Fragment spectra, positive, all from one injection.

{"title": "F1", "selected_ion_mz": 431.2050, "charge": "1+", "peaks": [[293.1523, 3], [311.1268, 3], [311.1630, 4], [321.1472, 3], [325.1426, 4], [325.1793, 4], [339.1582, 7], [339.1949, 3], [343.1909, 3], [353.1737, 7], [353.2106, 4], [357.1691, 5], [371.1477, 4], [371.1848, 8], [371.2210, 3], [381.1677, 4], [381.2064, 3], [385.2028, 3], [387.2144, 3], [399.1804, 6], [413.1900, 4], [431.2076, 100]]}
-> Mass differences fit CO2 to 387.2144. Formula candidates: C24H31O7+ (80% of fragment height). The first would be C24H30O7 as [M+H]+. If C24H31O7+: main product ions: 387.2144 C23H31O5+, 381.1677 C23H25O5+, 371.1848 C22H27O5+, 371.1477 C21H23O6+, 357.1691 C21H25O5+, 353.2106 C23H29O3+, 353.1737 C22H25O4+, 339.1949 C22H27O3+, 339.1582 C21H23O4+, 325.1793 C21H25O3+, 325.1426 C20H21O4+, 321.1472 C21H21O3+, 311.1630 C20H23O3+, 311.1268 C19H19O4+, 293.1523 C20H21O2+. tR 510 s.

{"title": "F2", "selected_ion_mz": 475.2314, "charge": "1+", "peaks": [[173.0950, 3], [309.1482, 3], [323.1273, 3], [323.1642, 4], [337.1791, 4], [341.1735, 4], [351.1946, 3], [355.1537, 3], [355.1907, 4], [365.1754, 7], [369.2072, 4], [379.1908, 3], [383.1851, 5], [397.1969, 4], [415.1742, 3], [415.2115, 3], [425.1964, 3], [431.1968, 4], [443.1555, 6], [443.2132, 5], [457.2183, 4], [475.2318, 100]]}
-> Best ion formula, uncertain: C26H35O8+. tR 514 s.

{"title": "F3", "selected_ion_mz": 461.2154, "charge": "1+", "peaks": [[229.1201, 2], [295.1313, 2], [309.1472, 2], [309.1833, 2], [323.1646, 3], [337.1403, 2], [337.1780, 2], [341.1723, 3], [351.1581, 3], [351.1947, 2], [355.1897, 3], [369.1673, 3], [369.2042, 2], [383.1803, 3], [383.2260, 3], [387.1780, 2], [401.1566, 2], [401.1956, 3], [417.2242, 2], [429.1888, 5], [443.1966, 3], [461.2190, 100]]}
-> Mass differences fit CH4O to 429.1888, CO2 to 417.2242. tR 515 s.

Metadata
Source given for the study: environmental samples
Mass spectrometer: Q Exactive
Setting: Station M, Pacific, deep water (>500 m)
Material: deep seawater dissolved organic matter
Project: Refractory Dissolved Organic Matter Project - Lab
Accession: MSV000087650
